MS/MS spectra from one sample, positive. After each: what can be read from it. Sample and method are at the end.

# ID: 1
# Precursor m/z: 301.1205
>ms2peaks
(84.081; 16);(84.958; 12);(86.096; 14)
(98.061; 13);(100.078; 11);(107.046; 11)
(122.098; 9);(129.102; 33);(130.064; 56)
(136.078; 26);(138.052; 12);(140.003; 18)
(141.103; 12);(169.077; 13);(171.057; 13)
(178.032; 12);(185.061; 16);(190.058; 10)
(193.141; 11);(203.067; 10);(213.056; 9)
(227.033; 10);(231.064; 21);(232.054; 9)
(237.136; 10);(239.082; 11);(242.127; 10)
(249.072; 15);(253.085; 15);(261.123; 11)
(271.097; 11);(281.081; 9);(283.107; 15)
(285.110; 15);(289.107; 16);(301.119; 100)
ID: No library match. Formula: undetermined. Neutral losses: C5H8O4 to 169.077. By mass alone: 130.064 C9H8N+, 86.096 C5H12N+, 84.081 C5H10N+. Possible markers: 130.064 (indole methylene), 86.096 (leucine or isoleucine immonium), 84.081 (lysine or pipecolate immonium). Retention time: 1.6 min.

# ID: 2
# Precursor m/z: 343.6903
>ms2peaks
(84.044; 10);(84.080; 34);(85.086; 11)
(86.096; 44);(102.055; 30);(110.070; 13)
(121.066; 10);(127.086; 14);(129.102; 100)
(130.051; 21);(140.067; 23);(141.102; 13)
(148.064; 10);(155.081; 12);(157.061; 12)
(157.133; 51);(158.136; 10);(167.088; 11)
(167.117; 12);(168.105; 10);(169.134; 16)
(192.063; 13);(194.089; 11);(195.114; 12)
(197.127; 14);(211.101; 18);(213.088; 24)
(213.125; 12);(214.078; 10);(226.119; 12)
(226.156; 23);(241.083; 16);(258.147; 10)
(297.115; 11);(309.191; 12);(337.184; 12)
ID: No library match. Formula: undetermined. By mass alone: 141.102 C7H13N2O+, 130.051 C5H8NO3+, 110.070 C5H8N3+, 102.055 C4H8NO2+, 86.096 C5H12N+, 84.080 C5H10N+, 84.044 C4H6NO+. Possible markers: 86.096 (leucine or isoleucine immonium), 84.080 (lysine or pipecolate immonium). Retention time: 0.8 min.

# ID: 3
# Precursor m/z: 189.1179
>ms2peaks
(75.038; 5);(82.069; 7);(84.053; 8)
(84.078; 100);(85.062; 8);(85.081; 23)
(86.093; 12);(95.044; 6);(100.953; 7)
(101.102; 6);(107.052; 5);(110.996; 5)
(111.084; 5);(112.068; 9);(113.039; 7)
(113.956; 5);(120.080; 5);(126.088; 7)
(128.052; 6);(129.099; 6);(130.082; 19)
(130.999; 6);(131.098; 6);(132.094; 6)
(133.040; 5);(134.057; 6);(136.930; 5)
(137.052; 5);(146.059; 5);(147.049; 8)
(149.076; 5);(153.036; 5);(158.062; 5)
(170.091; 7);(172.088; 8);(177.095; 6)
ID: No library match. Formula: undetermined. Retention time: 0.7 min.

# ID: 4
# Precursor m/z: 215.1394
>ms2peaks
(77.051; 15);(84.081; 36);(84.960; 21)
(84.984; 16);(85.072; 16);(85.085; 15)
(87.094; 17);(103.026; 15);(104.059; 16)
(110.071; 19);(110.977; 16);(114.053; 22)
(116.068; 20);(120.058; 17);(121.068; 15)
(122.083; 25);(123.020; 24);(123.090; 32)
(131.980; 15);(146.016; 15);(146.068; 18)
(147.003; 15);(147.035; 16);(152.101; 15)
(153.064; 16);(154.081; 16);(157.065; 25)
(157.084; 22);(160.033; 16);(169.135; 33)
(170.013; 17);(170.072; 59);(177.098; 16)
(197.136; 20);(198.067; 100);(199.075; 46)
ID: Tentative composition C10H19N2O3+. This scan alone may not settle the call. Some main peaks are unassigned, so the spectrum may be mixed. Retention time: 0.8 min.

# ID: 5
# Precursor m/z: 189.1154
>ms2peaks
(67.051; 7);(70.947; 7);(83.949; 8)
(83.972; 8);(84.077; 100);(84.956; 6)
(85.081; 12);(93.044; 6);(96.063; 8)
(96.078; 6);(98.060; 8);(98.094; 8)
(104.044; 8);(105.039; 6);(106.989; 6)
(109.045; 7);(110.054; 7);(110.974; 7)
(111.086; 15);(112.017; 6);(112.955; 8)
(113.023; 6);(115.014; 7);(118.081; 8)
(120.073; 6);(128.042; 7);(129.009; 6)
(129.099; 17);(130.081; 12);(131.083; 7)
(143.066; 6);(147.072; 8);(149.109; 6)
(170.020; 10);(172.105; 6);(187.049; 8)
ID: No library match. Formula: undetermined. Retention time: 0.6 min.

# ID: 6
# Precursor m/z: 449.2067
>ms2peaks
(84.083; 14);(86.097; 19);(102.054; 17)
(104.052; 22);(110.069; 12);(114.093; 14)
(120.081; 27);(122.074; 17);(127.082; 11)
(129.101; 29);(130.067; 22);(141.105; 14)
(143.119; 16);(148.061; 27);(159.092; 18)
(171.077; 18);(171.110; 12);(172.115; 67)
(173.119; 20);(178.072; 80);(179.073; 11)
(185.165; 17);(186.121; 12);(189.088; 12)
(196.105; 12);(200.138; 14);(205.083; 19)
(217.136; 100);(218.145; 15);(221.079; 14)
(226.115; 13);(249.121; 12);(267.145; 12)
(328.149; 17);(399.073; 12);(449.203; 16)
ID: Likely formula C18H32N4O7S ([M+H]+, ion C18H33N4O7S+). This scan alone may not settle the call. (p = 0.74). Retention time: 1.7 min.
Ranked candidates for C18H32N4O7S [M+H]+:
  CSCCC(NC(=O)C(NC(=O)C(N)C(C)O)C(C)O)C(=O)N1CCCC1C(=O)O (42%)
  other (58%)
Fragment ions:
  449.203 = C18H33N4O7S+ (precursor)
  328.149 = C14H22N3O6+ (loss of C4H11NOS)
  217.136 = C10H21N2OS+
  205.083 = C10H11N3O2+•
  189.088 = C10H11N3O+•
  185.165 = C10H21N2O+
  178.072 = C9H10N2O2+•
  172.115 = C9H18NS+
  171.077 = C7H11N2O3+
  159.092 = C10H11N2+
  148.061 = C5H10NO4+
  143.119 = C7H15N2O+
  129.101 = C6H13N2O+
  122.074 = C3H12N3S+
  120.081 = C8H10N+
  104.052 = C4H10NS+
  102.054 = C4H8NO2+
  86.097 = C5H12N+

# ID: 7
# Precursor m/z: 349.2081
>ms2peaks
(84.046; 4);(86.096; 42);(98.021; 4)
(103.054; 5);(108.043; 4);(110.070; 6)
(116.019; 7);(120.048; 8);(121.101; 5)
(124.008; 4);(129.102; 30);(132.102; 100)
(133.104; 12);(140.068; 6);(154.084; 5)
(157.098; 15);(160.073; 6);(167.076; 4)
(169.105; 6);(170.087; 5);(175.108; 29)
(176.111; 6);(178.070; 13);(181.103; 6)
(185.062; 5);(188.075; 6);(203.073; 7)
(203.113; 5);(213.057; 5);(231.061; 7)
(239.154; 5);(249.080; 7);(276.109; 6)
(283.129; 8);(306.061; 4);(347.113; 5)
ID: Tentative composition C14H29N4O6+. (p = 0.54). Retention time: 1.9 min.
Fragment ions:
  203.113 = C7H15N4O3+ (loss of C7H14O3)
  178.070 = C6H12NO5+ (loss of C8H17N3O)
  175.108 = C7H15N2O3+ (loss of C7H14N2O3)
  157.098 = C7H13N2O2+ (loss of C7H16N2O4)
  132.102 = C6H14NO2+
  129.102 = C6H13N2O+
  121.101 = C9H13+
  103.054 = C8H7+
  86.096 = C5H12N+

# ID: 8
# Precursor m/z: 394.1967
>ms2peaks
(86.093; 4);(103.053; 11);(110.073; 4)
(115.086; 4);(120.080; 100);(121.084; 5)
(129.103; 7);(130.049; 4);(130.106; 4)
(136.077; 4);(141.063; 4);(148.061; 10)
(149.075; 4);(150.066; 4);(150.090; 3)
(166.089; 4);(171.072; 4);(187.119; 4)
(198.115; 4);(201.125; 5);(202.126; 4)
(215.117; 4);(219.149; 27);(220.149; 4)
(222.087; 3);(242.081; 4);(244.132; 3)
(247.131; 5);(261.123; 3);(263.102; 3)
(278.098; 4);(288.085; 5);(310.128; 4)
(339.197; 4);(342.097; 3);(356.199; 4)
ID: Tentative composition C19H28N3O6+. (p = 0.61). Retention time: 1.5 min.
Fragment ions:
  219.149 = C13H19N2O+ (loss of C6H9NO5)
  148.061 = C5H10NO4+
  130.049 = C5H8NO3+
  120.080 = C8H10N+
  115.086 = C5H11N2O+

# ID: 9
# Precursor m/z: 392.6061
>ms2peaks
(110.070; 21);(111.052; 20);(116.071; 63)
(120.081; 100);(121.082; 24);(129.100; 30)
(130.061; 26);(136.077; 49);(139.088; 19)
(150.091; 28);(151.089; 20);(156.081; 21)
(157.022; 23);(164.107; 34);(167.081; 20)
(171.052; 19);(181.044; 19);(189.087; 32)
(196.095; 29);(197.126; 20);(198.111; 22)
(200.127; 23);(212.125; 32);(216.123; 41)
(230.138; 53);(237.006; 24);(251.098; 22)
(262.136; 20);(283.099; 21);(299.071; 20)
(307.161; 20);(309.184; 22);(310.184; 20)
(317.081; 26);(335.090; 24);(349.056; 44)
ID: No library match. Formula: undetermined. By mass alone: 164.107 C10H14NO+, 156.081 C11H10N+, 150.091 C9H12NO+, 120.081 C8H10N+, 116.071 C5H10NO2+. Possible markers: 120.081 (phenylalanine immonium). Retention time: 1.4 min.

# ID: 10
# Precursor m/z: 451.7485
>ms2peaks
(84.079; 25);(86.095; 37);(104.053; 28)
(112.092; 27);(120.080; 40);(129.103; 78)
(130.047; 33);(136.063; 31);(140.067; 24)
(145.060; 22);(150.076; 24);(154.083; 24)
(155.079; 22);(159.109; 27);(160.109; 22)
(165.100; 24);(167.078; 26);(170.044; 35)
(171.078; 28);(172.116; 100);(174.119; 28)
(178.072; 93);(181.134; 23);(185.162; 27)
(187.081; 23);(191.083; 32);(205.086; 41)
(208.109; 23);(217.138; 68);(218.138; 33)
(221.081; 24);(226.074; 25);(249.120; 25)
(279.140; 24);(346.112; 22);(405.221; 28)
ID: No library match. Formula: undetermined. By mass alone: 145.060 C5H9N2O3+, 129.103 C6H13N2O+, 120.080 C8H10N+. Possible markers: 120.080 (phenylalanine immonium). Retention time: 1.7 min.

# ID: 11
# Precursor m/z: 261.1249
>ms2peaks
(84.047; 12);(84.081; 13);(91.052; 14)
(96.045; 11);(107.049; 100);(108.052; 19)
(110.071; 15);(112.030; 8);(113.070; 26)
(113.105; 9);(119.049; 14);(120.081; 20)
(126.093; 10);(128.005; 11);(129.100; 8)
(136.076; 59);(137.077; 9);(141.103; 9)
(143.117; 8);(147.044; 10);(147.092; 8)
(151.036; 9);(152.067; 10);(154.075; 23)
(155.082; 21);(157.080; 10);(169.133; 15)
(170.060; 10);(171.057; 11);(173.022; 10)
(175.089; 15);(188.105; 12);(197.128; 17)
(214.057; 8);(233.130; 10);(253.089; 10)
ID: [M+H]+ of C14H16N2O3; a weak lead is cyclo(tyrosyl-prolyl), O=C1NC(Cc2ccc(O)cc2)C(=O)N2CCCC12 or something close to it. Likely class: Carboxylic acids and derivatives. (p = 0.58). Retention time: 1.3 min.
Ranked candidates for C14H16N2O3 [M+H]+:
  cyclo(tyrosyl-prolyl), O=C1NC(Cc2ccc(O)cc2)C(=O)N2CCCC12 (58%)
  other (42%)
Fragment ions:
  233.130 = C13H17N2O2+ (loss of CO)
  170.060 = C11H8NO+ (loss of C3H9NO2)
  155.082 = C7H11N2O2+ (loss of C7H6O)
  147.092 = C9H11N2+ (loss of C5H6O3)
  147.044 = C9H7O2+ (loss of C5H10N2O)
  141.103 = C7H13N2O+ (loss of C7H4O2)
  136.076 = C8H10NO+ (loss of C6H7NO2)
  120.081 = C8H10N+ (loss of C6H7NO3)
  119.049 = C8H7O+ (loss of C6H10N2O2)
  107.049 = C7H7O+ (loss of C7H10N2O2)
  96.045 = C5H6NO+ (loss of C9H11NO2)
  84.081 = C5H10N+ (loss of C9H7NO3)

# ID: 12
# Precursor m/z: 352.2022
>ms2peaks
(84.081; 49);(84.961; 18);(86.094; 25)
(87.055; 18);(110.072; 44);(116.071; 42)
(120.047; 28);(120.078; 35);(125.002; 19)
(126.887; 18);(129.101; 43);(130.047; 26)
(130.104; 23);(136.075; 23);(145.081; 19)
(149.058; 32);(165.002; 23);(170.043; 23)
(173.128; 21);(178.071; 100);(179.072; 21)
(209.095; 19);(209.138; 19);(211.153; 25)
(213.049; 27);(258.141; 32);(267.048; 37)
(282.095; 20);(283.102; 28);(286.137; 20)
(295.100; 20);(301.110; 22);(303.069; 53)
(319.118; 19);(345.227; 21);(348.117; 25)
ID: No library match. Formula: undetermined. By mass alone: 116.071 C5H10NO2+, 87.055 C3H7N2O+, 84.081 C5H10N+. Possible markers: 84.081 (lysine or pipecolate immonium). Retention time: 2.0 min.

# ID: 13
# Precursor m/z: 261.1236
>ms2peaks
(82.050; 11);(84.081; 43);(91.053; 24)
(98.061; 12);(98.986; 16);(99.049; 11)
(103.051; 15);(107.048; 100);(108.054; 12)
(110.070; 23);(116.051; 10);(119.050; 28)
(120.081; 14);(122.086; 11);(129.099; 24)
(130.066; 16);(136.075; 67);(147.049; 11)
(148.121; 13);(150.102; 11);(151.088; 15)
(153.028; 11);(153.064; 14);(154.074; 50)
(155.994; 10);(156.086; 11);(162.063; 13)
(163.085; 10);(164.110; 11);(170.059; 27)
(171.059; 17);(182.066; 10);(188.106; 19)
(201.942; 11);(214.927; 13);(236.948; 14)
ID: [M+H]+ of C14H16N2O3; a weak lead is cyclo(tyrosyl-prolyl), O=C1NC(Cc2ccc(O)cc2)C(=O)N2CCCC12 or something close to it. Likely class: Carboxylic acids and derivatives. (p = 0.58). Retention time: 1.7 min.
Ranked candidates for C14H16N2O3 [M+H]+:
  cyclo(tyrosyl-prolyl), O=C1NC(Cc2ccc(O)cc2)C(=O)N2CCCC12 (58%)
  other (42%)
Fragment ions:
  188.106 = C12H14NO+ (loss of C2H3NO2)
  154.074 = C7H10N2O2+•
  136.075 = C8H10NO+ (loss of C6H7NO2)
  130.066 = C9H8N+ (loss of C5H9NO3)
  120.081 = C8H10N+ (loss of C6H7NO3)
  119.050 = C8H7O+ (loss of C6H10N2O2)
  107.048 = C7H7O+ (loss of C7H10N2O2)
  91.053 = C7H7+ (loss of C7H10N2O3)
  84.081 = C5H10N+ (loss of C9H7NO3)

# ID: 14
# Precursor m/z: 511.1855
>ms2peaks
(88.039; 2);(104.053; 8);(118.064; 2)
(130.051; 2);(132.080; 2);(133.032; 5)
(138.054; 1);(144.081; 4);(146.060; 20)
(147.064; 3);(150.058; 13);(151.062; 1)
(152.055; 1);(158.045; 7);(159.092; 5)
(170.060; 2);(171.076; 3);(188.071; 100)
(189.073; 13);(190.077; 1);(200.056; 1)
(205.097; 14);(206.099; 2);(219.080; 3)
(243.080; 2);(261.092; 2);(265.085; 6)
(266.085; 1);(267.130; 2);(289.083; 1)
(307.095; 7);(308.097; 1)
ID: Tentative composition C22H31N4O8S+. (p = 0.51). Retention time: 0.9 min.
Fragment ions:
  205.097 = C11H13N2O2+
  188.071 = C11H10NO2+
  159.092 = C10H11N2+
  158.045 = C6H8NO4+
  150.058 = C5H12NO2S+
  146.060 = C9H8NO+
  144.081 = C10H10N+
  133.032 = C5H9O2S+
  104.053 = C4H10NS+

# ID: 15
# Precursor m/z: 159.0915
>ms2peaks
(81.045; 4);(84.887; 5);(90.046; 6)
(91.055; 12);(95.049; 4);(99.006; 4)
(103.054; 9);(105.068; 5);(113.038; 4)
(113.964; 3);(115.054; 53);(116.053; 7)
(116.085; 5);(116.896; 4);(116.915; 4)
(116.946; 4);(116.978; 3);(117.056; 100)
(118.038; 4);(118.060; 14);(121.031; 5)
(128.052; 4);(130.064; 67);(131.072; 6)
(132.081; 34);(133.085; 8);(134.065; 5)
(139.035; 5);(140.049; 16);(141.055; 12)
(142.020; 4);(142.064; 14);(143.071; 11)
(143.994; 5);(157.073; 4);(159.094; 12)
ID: Likely formula C10H10N2 ([M+H]+, ion C10H11N2+). Likely class: Indoles and derivatives. (p = 0.92). Retention time: 0.9 min.
Ranked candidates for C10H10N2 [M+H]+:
  1,2,3,4-tetrahydropyrrolo[2,3-b]indole, c1ccc2c3c([nH]c2c1)NCC3 (39%)
  3-(aziridin-2-yl)-1H-indole, c1ccc2c(C3CN3)c[nH]c2c1 (10%)
  2-(1H-indol-3-yl)ethanimine, N=CCc1c[nH]c2ccccc12 (6%)
  other (45%)
Fragment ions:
  142.064 = C10H8N+ (loss of NH3)
  132.081 = C9H10N+ (loss of HCN)
  130.064 = C9H8N+ (loss of CH3N)
  115.054 = C9H7+ (loss of CH4N2)
  103.054 = C8H7+ (loss of C2H4N2)
  91.055 = C7H7+ (loss of C3H4N2)

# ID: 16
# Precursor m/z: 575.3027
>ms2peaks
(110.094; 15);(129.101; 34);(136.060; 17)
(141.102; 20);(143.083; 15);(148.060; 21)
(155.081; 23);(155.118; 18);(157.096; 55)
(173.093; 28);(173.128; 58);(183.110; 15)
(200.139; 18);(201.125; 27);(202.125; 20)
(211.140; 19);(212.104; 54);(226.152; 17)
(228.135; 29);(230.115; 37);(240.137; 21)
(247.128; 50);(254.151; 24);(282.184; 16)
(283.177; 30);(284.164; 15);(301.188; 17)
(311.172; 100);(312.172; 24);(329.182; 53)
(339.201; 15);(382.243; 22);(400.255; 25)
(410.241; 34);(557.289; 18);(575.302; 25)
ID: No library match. Formula: undetermined. Neutral losses: H2O to 557.289. By mass alone: 155.118 C8H15N2O+. Retention time: 1.0 min.

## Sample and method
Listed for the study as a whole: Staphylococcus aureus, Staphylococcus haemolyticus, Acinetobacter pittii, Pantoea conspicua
Acquired on: maXis
Material: bacterial isolate extract
Method: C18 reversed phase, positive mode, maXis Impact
Extract: 50% methanol
Title: Metabolome vs Metagenome Project
Tags: Bacteria, ISS
